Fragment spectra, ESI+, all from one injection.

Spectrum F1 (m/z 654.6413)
- VS (above 50% of base peak): 60.045 [C2H6NO+] 282.279 [C18H36NO+]
- S (15-50%): 57.070 [C4H9+] 264.268 [C18H34N+] 300.289 [C18H38NO2+] 318.300 [C18H40NO3+] 636.631 [C41H82NO3+ (loss of H2O)] 637.632
- M (4-15%): 71.086 [C5H11+] 81.070 [C6H9+] 95.086 [C7H11+] 265.251 [C18H33O+] 354.374 [C23H48NO+] 654.643 [C41H84NO4+ precursor]
Assignment: Tentatively the lipid Cer 41:0;O3 (C41H83NO4, [M+H]+). Estimated probability 0.57. Retention time: 6.5 min.

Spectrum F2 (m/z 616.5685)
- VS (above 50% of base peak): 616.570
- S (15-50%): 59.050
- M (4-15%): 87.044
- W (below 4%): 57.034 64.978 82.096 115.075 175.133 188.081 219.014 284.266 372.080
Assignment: Low-mass fragments fit 87.044 C4H7O2+, 59.050 C3H7O+, 57.034 C3H5O+. Tentative formulas, best first: C40H74NO3+ (55% of fragment height). Retention time: 6.7 min.

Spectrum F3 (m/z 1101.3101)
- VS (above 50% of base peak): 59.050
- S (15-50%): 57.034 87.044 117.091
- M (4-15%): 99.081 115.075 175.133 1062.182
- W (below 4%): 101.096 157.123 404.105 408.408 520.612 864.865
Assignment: Low-mass fragments fit 99.081 C6H11O+, 87.044 C4H7O2+, 59.050 C3H7O+, 57.034 C3H5O+. Retention time: 6.7 min.

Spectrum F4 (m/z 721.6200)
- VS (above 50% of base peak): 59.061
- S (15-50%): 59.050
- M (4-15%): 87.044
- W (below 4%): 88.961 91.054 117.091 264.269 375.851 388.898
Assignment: Low-mass fragments fit 87.044 C4H7O2+, 59.061 C2H7N2+, 59.050 C3H7O+. Tentative formulas, best first: C40H86N2O6P+ (84% of fragment height). Retention time: 7.0 min.

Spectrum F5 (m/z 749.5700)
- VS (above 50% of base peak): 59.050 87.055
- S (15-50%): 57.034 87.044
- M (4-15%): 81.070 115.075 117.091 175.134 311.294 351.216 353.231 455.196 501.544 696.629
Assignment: Low-mass fragments fit 87.055 C3H7N2O+, 87.044 C4H7O2+, 81.070 C6H9+, 59.050 C3H7O+, 57.034 C3H5O+. Tentative formulas, best first: C43H77N2O8+ (77% of fragment height). Retention time: 7.1 min.

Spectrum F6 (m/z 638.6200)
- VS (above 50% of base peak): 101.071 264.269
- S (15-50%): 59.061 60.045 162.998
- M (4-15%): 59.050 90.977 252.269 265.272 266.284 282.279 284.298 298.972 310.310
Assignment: Low-mass fragments fit 101.071 C4H9N2O+, 60.045 C2H6NO+, 59.061 C2H7N2+, 59.050 C3H7O+. Retention time: 7.3 min.

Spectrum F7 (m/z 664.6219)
- VS (above 50% of base peak): 264.268 [C18H34N+]
- S (15-50%): 59.050 [C3H7O+] 87.044 [C4H7O2+] 252.268 [C17H34N+] 265.271
- M (4-15%): 60.045 [C2H6NO+] 101.071 117.091 [C6H13O2+] 278.283 [C19H36N+] 282.278 [C18H36NO+]
- W (below 4%): 82.065 90.977 188.107 291.812
Assignment: Likely formula C42H81NO4 ([M+H]+, ion C42H82NO4+). Estimated probability 0.94. Retention time: 7.3 min.

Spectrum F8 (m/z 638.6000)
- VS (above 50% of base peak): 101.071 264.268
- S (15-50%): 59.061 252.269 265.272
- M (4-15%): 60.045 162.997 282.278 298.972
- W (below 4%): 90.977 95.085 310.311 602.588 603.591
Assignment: Low-mass fragments fit 101.071 C4H9N2O+, 60.045 C2H6NO+, 59.061 C2H7N2+. Retention time: 7.4 min.

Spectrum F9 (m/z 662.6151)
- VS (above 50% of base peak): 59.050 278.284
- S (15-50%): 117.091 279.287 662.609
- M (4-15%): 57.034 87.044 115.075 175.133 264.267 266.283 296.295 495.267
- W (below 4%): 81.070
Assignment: Low-mass fragments fit 87.044 C4H7O2+, 59.050 C3H7O+. Retention time: 7.6 min.

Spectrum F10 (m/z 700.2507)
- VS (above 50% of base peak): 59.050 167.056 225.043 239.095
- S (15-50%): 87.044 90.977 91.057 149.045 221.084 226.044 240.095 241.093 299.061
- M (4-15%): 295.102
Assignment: Low-mass fragments fit 87.044 C4H7O2+, 59.050 C3H7O+. Retention time: 7.6 min.

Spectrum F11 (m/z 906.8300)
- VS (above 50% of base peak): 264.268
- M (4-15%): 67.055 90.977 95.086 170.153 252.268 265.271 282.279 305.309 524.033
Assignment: Low-mass fragments fit 95.086 C7H11+, 67.055 C5H7+. Retention time: 7.7 min.

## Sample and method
Organism or sample type: Homo sapiens
Acquired on: Q Exactive
Extract: ethanol-water (9:1)
Run type: standard
Method: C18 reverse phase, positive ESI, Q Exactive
Keywords: SEED, untargeted metabolomics, fecal
